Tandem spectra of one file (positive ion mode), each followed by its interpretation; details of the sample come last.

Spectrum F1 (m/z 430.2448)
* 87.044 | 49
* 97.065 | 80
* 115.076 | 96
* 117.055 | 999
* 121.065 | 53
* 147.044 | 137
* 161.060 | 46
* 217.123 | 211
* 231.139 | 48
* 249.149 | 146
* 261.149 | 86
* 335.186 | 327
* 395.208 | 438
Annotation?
Fragments with one fitting formula: 121.065 C8H9O+, 117.055 C5H9O3+, 115.076 C6H11O2+, 97.065 C6H9O+. No formula scored well. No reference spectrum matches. Elutes at 500 s.

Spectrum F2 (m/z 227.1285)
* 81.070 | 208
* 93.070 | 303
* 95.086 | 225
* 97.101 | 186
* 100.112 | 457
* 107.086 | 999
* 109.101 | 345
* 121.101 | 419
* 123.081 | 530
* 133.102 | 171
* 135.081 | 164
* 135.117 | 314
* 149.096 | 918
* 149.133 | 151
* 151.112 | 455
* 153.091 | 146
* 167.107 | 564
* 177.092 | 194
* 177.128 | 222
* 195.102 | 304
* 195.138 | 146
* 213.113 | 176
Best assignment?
Fragments with one fitting formula: 151.112 C10H15O+, 149.133 C11H17+, 149.096 C10H13O+, 135.117 C10H15+, 135.081 C9H11O+, 133.102 C10H13+, 123.081 C8H11O+, 121.101 C9H13+, 109.101 C8H13+, 107.086 C8H11+, 97.101 C7H13+, 95.086 C7H11+, 93.070 C7H9+, 81.070 C6H9+. No formula scored well. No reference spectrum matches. Elutes at 498 s.

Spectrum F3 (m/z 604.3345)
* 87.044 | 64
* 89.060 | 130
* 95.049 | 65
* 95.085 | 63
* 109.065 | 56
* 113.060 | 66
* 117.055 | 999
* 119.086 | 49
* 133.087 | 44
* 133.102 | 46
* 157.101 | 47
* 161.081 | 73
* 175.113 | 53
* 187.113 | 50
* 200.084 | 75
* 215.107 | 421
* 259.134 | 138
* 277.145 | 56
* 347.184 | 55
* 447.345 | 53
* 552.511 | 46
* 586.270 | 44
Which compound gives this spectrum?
Fragments with one fitting formula: 161.081 C7H13O4+, 117.055 C5H9O3+, 113.060 C6H9O2+, 109.065 C7H9O+, 95.085 C7H11+, 95.049 C6H7O+, 89.060 C4H9O2+, 87.044 C4H7O2+. No formula scored well. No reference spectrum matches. Elutes at 500 s.

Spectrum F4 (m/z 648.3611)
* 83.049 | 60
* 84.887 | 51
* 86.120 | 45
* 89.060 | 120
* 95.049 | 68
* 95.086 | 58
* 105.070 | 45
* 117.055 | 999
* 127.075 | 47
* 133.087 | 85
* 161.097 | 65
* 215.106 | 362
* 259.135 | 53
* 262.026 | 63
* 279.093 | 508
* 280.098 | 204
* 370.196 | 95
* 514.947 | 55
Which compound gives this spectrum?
Fragments with one fitting formula: 133.087 C6H13O3+, 117.055 C5H9O3+, 95.086 C7H11+, 95.049 C6H7O+, 89.060 C4H9O2+, 83.049 C5H7O+. No formula scored well. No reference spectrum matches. Elutes at 501 s.

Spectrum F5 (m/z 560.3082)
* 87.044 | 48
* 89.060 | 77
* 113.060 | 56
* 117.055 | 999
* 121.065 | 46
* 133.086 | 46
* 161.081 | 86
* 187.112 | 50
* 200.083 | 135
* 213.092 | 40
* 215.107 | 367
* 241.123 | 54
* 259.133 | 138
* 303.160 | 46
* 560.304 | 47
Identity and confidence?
Fragments with one fitting formula: 161.081 C7H13O4+, 117.055 C5H9O3+, 113.060 C6H9O2+, 89.060 C4H9O2+. No formula scored well. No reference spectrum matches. Elutes at 498 s.

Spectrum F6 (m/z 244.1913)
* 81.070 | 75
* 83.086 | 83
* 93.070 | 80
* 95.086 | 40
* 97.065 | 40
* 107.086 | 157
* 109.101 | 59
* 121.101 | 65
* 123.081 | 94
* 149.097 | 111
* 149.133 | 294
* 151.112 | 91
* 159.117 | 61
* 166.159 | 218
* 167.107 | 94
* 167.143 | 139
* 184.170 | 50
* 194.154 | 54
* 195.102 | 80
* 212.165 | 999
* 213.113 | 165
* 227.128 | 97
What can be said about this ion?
Fragments with one fitting formula: 167.143 C11H19O+, 166.159 C11H20N+, 109.101 C8H13+, 83.086 C6H11+, 81.070 C6H9+. No formula scored well. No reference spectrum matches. Elutes at 496 s.

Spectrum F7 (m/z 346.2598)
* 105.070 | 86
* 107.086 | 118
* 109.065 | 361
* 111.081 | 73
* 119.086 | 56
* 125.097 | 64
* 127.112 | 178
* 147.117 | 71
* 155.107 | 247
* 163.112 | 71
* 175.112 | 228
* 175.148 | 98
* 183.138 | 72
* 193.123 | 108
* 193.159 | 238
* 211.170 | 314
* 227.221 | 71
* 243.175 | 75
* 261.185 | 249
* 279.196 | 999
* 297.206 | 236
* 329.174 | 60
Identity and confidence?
Fragments with one fitting formula: 155.107 C9H15O2+, 127.112 C8H15O+, 125.097 C8H13O+, 119.086 C9H11+, 111.081 C7H11O+, 109.065 C7H9O+, 107.086 C8H11+, 105.070 C8H9+. No formula scored well. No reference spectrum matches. Elutes at 499 s.

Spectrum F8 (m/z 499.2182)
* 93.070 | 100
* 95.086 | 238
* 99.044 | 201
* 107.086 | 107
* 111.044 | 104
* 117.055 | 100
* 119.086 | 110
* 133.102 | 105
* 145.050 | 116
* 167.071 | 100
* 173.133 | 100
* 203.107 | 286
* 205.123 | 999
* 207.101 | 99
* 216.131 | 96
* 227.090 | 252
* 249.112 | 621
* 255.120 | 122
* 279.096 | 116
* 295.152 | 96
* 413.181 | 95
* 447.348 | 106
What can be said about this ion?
Fragments with one fitting formula: 173.133 C13H17+, 167.071 C9H11O3+, 145.050 C6H9O4+, 133.102 C10H13+, 119.086 C9H11+, 117.055 C5H9O3+, 111.044 C6H7O2+, 107.086 C8H11+, 99.044 C5H7O2+, 95.086 C7H11+, 93.070 C7H9+. No formula scored well. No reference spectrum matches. Elutes at 502 s.

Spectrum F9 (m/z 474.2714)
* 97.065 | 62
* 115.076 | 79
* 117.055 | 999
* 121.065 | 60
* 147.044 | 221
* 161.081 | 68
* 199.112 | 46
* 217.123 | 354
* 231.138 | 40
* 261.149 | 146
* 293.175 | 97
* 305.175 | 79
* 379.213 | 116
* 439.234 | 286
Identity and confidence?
Fragments with one fitting formula: 161.081 C7H13O4+, 121.065 C8H9O+, 117.055 C5H9O3+, 115.076 C6H11O2+, 97.065 C6H9O+. No formula scored well. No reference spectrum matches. Elutes at 500 s.

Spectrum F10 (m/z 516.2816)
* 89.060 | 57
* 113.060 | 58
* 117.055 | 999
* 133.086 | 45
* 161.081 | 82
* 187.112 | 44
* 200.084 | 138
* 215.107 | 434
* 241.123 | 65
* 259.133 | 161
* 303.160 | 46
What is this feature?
Fragments with one fitting formula: 161.081 C7H13O4+, 117.055 C5H9O3+, 113.060 C6H9O2+, 89.060 C4H9O2+. No formula scored well. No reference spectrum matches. Elutes at 496 s.

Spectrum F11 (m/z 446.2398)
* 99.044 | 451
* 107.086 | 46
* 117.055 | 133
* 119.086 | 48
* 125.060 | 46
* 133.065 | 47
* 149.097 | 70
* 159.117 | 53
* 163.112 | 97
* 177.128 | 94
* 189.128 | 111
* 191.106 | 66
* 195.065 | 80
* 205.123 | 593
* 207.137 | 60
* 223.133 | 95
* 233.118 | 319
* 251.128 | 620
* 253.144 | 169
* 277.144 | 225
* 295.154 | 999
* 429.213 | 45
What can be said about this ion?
Fragments with one fitting formula: 163.112 C11H15O+, 159.117 C12H15+, 149.097 C10H13O+, 117.055 C5H9O3+, 99.044 C5H7O2+. No formula scored well. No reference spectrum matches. Elutes at 498 s.

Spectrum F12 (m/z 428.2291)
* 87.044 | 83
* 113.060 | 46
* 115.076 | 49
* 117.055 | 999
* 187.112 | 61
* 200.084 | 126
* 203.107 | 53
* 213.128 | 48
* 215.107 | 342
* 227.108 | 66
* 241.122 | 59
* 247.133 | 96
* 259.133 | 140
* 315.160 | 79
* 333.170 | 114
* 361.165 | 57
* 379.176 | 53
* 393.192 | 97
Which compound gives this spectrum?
Fragments with one fitting formula: 117.055 C5H9O3+, 87.044 C4H7O2+. No formula scored well. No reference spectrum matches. Elutes at 495 s.

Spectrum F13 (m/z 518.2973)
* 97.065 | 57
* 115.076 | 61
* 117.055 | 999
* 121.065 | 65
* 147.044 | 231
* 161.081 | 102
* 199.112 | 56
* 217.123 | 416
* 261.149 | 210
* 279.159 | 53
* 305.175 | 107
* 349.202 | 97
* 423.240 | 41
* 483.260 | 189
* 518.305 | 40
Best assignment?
Fragments with one fitting formula: 161.081 C7H13O4+, 121.065 C8H9O+, 117.055 C5H9O3+, 115.076 C6H11O2+, 97.065 C6H9O+. No formula scored well. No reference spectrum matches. Elutes at 501 s.

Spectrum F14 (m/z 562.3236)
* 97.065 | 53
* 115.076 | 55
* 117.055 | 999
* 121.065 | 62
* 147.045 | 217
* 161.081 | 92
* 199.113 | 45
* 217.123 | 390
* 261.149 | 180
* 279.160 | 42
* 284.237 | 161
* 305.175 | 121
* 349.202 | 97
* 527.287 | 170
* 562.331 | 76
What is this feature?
Fragments with one fitting formula: 161.081 C7H13O4+, 121.065 C8H9O+, 117.055 C5H9O3+, 115.076 C6H11O2+, 97.065 C6H9O+. No formula scored well. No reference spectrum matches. Elutes at 502 s.

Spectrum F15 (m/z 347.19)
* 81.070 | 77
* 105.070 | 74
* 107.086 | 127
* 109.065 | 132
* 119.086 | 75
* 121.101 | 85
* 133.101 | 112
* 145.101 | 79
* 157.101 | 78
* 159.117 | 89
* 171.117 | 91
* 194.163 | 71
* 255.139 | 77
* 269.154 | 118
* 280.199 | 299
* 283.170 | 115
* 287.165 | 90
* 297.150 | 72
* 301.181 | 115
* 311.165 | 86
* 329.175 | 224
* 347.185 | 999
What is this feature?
Fragments with one fitting formula: 171.117 C13H15+, 159.117 C12H15+, 157.101 C12H13+, 145.101 C11H13+, 133.101 C10H13+, 121.101 C9H13+, 119.086 C9H11+, 109.065 C7H9O+, 107.086 C8H11+, 105.070 C8H9+, 81.070 C6H9+. No formula scored well. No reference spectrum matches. Elutes at 499 s.

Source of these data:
Source given for the study: environmental samples
Acquired on: Q Exactive
Material: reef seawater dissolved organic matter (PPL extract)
Extract: solid-phase extraction (PPL)
Setting: coral reef, Moorea
Project: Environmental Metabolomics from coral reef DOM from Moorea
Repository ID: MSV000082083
